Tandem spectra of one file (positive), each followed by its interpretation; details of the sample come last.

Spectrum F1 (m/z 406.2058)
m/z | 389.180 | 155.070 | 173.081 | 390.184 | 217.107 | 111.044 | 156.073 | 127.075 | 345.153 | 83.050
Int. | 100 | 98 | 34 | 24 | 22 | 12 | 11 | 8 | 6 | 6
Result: Mass differences fit NH3 to 389.180. Tentatively 1,4,7,14,17-pentaoxacyclotricosane-8,13,18,23-tetrone, O=C1CCCCC(=O)OCCOC(=O)CCCCC(=O)OCCOCCO1 or a related isomer (C18H28O9, [M+NH4]+). It comes off at 5.1 min.
Possible structures for C18H28O9 [M+NH4]+ (probability): 1,4,7,14,17-pentaoxacyclotricosane-8,13,18,23-tetrone, O=C1CCCCC(=O)OCCOC(=O)CCCCC(=O)OCCOCCO1: 38% | something else: 62%

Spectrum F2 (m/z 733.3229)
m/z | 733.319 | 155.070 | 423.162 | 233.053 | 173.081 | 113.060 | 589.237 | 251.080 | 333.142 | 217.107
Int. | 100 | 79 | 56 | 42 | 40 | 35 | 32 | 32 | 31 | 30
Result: No confident formula. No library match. It comes off at 5.1 min.

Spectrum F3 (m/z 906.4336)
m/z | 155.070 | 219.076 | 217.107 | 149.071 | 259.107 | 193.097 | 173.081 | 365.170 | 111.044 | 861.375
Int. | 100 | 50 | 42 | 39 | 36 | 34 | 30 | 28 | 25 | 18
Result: Mass differences fit C2H7N to 861.375. No confident formula. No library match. It comes off at 5.2 min.

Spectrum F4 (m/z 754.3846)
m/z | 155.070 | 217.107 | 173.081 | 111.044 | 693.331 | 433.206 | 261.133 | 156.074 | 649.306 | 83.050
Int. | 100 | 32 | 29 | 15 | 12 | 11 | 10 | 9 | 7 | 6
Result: Main product ions: 693.331 C32H53O16+, 433.206 C20H33O10+, 261.133 C12H21O6+, 217.107 C10H17O5+, 173.081 C8H13O4+, 111.044 C6H7O2+. C34H60NO17+; most likely C34H56O17 as [M+NH4]+. No structure assigned. It comes off at 5.2 min.

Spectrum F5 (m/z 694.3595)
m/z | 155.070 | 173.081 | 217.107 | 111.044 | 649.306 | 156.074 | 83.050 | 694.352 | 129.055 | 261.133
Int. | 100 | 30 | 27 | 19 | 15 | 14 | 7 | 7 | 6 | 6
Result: Mass differences fit C2H7N to 649.306. By mass alone: 83.050 C5H7O+. No confident formula. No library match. It comes off at 5.2 min.

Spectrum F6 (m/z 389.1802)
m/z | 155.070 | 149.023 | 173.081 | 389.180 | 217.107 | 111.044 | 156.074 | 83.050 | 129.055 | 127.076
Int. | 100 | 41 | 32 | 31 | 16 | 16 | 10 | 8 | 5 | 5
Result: Peaks explained: 217.107 C10H17O5+, 173.081 C8H13O4+, 149.023 C8H5O3+, 129.055 C6H9O3+, 111.044 C6H7O2+, 83.050 C5H7O+. Tentatively 1,4,7,14,17-pentaoxacyclotricosane-8,13,18,23-tetrone, O=C1CCCCC(=O)OCCOC(=O)CCCCC(=O)OCCOCCO1 (C18H28O9, [M+H]+). It comes off at 5.2 min.
Possible structures for C18H28O9 [M+H]+ (probability): 1,4,7,14,17-pentaoxacyclotricosane-8,13,18,23-tetrone, O=C1CCCCC(=O)OCCOC(=O)CCCCC(=O)OCCOCCO1: 65% | something else: 35%

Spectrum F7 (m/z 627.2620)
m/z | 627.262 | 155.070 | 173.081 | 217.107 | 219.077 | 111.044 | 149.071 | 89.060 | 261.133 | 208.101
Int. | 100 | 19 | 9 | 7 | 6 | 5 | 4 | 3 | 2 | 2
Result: Tentative composition C28H44NaO14+. This ion alone may not settle the call. It comes off at 5.2 min.

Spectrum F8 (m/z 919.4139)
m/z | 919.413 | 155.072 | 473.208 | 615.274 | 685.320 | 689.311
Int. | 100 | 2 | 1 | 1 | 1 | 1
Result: Tentative composition C41H68NaO21+. This ion alone may not settle the call. It comes off at 5.2 min.

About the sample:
Organism: Homo sapiens
Mass spectrometer: Q Exactive
Study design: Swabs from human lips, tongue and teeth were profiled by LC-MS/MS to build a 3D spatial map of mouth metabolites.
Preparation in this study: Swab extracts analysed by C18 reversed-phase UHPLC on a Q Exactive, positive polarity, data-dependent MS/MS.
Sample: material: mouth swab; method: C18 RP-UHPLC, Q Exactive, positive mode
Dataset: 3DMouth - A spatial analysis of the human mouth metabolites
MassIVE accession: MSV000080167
